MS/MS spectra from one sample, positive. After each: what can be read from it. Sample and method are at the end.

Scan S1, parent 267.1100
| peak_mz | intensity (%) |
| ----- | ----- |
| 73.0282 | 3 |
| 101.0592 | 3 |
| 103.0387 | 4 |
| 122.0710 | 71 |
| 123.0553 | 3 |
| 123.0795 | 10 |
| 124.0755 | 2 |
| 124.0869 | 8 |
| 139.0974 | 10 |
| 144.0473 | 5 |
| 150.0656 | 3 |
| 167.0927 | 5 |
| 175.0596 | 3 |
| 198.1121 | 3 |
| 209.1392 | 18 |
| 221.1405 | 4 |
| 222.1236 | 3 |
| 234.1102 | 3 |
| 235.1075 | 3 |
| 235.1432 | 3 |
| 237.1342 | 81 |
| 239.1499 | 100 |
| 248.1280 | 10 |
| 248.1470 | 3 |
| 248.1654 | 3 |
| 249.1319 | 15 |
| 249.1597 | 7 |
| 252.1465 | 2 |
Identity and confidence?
Low-mass fragments fit 139.0974 C6H11N4+, 124.0869 C6H10N3+, 122.0710 C6H8N3+. RT 0.7 min.

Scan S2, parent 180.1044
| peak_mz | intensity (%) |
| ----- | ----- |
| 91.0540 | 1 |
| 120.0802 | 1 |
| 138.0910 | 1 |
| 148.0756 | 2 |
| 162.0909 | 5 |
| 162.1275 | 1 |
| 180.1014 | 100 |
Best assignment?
Unknown. RT 0.7 min.

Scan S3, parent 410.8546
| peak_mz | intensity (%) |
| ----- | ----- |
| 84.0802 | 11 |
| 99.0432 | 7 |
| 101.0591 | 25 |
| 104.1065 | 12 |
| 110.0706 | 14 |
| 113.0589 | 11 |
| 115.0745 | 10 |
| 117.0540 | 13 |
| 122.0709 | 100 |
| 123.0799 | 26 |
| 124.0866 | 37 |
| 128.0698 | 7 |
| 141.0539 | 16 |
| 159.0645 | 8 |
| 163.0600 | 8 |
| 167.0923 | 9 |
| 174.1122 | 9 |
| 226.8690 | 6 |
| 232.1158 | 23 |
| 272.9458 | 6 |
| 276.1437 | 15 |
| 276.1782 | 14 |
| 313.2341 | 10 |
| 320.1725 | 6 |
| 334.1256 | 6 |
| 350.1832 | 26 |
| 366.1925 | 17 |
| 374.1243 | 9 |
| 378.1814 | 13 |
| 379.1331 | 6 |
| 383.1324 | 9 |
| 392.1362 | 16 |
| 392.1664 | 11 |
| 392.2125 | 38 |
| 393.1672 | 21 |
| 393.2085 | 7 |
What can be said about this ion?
Low-mass fragments fit 174.1122 C8H16NO3+, 167.0923 C7H11N4O+, 159.0645 C7H11O4+, 141.0539 C7H9O3+, 128.0698 C6H10NO2+, 124.0866 C6H10N3+, 123.0799 C8H11O+, 122.0709 C6H8N3+, 117.0540 C5H9O3+, 113.0589 C6H9O2+, 110.0706 C5H8N3+, 104.1065 C5H14NO+, 101.0591 C5H9O2+, 84.0802 C5H10N+. RT 0.7 min.

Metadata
Source given for the study: environmental samples
Instrument: LTQ Orbitrap Elite
Material: bulk seawater dissolved organic matter
Extract: solid phase extraction, PPL 200 mg
Dataset: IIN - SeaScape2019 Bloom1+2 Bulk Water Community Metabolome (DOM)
